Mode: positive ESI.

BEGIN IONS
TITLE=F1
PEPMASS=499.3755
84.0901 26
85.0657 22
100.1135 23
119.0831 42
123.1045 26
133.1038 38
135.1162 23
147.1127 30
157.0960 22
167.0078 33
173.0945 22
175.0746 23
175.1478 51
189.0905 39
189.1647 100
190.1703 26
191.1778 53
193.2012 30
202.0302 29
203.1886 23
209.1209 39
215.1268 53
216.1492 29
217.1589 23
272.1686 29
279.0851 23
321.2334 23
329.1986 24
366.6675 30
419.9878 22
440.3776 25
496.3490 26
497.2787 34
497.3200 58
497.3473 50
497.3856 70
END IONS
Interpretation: Ion formula probably C30H52NaO4+. It comes off at 7.2 min.

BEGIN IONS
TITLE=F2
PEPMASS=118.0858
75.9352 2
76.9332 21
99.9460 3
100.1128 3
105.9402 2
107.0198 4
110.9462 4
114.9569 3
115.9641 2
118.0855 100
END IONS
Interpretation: Ion formula probably C5H12NO2+. This scan alone may not settle the call. It comes off at 7.2 min.

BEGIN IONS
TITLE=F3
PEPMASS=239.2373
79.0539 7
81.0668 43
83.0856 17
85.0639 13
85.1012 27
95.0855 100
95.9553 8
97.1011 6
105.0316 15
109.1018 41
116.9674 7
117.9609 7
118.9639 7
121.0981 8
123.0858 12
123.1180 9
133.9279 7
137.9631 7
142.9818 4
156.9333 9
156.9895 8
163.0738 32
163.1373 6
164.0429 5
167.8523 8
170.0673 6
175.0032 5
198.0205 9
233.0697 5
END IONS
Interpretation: C16H31O+; most likely C16H32O2 as [M+H-H2O]+. No structure assigned. Likely class: Fatty Acyls. This scan alone may not settle the call. It comes off at 7.2 min.
Ranked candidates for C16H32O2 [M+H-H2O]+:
- Palmitic acid, CCCCCCCCCCCCCCCC(=O)O 0.30
- 1-hydroxyhexadecan-4-one, CCCCCCCCCCCCC(=O)CCCO 0.04
- something else 0.66

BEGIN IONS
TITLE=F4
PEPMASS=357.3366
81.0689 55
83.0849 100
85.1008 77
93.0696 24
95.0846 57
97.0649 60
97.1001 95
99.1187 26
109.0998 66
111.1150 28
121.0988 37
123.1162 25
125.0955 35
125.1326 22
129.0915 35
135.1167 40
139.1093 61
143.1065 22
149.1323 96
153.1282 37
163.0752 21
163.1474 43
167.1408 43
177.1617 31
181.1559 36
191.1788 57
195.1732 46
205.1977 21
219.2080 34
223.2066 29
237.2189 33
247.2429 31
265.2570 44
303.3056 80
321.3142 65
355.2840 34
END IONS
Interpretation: C22H45O3+; most likely C22H44O3 as [M+H]+. No structure assigned. Likely class: Fatty Acyls. This scan alone may not settle the call. It comes off at 7.2 min.
Ranked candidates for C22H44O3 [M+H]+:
- 22-hydroxydocosanoate, O=C(O)CCCCCCCCCCCCCCCCCCCCCO 0.07
- 9-hydroxydocosanoic acid, CCCCCCCCCCCCCC(O)CCCCCCCC(=O)O 0.04
- something else 0.89

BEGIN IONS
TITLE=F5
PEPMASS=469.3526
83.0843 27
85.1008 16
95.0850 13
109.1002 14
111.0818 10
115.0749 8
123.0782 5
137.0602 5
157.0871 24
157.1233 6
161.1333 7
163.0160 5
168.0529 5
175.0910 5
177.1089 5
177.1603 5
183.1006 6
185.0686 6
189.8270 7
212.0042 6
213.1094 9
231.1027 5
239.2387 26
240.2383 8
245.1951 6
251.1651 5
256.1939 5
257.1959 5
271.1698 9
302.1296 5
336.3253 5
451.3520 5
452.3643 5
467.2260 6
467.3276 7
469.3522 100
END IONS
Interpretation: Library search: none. Formula: undetermined. Low-mass fragments fit 115.0749 C6H11O2+, 95.0850 C7H11+, 85.1008 C6H13+. It comes off at 7.3 min.

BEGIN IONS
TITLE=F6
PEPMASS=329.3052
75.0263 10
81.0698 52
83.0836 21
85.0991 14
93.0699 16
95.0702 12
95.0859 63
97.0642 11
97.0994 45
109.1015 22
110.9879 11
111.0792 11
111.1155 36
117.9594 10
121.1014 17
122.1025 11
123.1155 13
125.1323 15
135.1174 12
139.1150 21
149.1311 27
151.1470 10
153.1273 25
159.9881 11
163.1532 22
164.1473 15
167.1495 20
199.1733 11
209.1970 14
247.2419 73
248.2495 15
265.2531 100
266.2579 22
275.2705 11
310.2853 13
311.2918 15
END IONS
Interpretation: Main product ions: 247.2419 C18H31+, 95.0859 C7H11+. Ion formula C20H41O3+; adduct and structure open. It comes off at 7.3 min.

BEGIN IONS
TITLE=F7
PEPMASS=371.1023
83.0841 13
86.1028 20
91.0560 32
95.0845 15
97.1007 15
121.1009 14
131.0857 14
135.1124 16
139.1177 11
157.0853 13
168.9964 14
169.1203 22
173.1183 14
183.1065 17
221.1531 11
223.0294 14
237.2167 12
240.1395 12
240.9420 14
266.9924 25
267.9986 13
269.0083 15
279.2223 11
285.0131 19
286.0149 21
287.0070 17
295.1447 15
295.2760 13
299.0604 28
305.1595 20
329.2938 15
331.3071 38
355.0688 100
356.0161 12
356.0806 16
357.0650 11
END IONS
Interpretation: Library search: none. Formula: undetermined. Low-mass fragments fit 135.1124 C5H15N2O2+, 121.1009 C9H13+, 97.1007 C7H13+. It comes off at 7.3 min.

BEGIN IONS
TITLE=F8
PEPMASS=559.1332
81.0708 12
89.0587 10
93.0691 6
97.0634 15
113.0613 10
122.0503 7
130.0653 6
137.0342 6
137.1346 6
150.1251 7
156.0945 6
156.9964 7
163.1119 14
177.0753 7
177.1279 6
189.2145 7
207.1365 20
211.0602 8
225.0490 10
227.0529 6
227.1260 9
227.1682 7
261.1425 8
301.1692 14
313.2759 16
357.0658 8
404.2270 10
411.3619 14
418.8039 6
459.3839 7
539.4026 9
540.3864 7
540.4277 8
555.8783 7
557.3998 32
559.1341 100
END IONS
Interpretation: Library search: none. Formula: undetermined. Low-mass fragments fit 163.1119 C11H15O+, 130.0653 C9H8N+. Often a marker: 130.0653 (indole methylene); isomers are possible. It comes off at 7.3 min.

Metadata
Species: Homo sapiens
Mass spectrometer: maXis
Treatment: antibiotic use within <6 months
Material: stool
Extract: 90% EtOH
Clinical group: born by C-section
Project: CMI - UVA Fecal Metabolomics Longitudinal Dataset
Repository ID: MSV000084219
